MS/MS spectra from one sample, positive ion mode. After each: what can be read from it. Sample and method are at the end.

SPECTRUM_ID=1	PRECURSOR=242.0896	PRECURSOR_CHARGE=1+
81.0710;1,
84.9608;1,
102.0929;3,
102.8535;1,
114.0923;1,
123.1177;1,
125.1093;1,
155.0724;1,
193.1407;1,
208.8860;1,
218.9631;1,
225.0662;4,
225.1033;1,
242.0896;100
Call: The ion is C11H13N3NaO2+. This ion alone may not settle the call. Observed at 1.9 min.

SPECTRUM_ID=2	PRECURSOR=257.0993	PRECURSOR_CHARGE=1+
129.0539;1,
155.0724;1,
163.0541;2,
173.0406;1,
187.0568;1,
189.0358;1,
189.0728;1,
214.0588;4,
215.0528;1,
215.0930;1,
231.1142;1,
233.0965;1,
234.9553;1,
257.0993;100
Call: The ion is C10H18NaO6+. This ion alone may not settle the call. Observed at 1.9 min.

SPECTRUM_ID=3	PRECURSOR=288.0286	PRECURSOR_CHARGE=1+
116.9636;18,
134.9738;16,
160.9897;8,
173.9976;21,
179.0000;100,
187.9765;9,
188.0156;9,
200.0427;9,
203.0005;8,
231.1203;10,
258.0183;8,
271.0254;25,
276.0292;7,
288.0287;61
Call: Likely iron adduct ion: FeC10H16O6+. Observed at 1.9 min.

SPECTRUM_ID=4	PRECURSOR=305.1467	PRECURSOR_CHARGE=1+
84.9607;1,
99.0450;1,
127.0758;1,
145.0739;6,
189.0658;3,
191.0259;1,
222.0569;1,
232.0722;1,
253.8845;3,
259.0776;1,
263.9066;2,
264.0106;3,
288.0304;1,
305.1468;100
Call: The ion is C14H22N2NaO4+. This ion alone may not settle the call. Observed at 1.9 min.

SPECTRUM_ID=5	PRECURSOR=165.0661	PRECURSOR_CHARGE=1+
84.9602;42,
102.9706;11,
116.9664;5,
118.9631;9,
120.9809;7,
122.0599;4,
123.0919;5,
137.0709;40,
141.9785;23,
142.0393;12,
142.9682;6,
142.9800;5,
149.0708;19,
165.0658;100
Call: Best ion formula, uncertain: C8H9N2O2+. Observed at 1.9 min.

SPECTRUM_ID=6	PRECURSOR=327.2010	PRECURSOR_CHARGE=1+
88.0406;7,
89.0602;100 <C4H9O2+ (*CCOCCO)>,
99.0445;22 <C5H7O2+>,
123.0932;7,
133.0859;53,
134.0906;6,
149.0705;11,
167.0817;9,
177.1122;10 <C8H17O4+ (*CCOCCOCCOCCO)>,
214.0612;7,
239.1514;5,
269.1047;8,
288.0335;6,
327.2025;9 <C14H31O8+ (precursor)>
Call: Likely heptaethylene glycol, OCCOCCOCCOCCOCCOCCOCCO (C14H30O8, [M+H]+). A better scan would help confirm this. Observed at 1.9 min.
Chance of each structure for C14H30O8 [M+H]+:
  heptaethylene glycol, OCCOCCOCCOCCOCCOCCOCCO, p=0.78
  not listed, p=0.22

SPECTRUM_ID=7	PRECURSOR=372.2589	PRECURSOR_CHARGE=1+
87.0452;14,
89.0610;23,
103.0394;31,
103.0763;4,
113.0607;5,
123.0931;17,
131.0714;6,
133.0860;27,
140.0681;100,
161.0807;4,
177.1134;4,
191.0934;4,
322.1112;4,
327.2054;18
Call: Best ion formula, uncertain: C16H38NO8+. A better scan would help confirm this. Much of the strong signal is not assigned to this ion. Observed at 1.9 min.

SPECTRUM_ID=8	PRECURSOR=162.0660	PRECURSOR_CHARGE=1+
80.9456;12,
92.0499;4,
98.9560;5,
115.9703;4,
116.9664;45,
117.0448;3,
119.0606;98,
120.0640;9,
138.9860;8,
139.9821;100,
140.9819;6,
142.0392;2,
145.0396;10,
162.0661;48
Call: Ion C8H8N3O+, likely [M+H]+ of C8H7N3O; structure open. Much of the strong signal is not assigned to this ion. Observed at 1.9 min.

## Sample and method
Species: Homo sapiens
MS platform: Q Exactive
Preparation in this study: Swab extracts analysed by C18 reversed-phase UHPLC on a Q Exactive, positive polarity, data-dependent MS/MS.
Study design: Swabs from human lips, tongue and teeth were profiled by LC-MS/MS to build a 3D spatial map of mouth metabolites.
Material: mouth swab
Method: C18 RP-UHPLC, Q Exactive, positive mode
Project: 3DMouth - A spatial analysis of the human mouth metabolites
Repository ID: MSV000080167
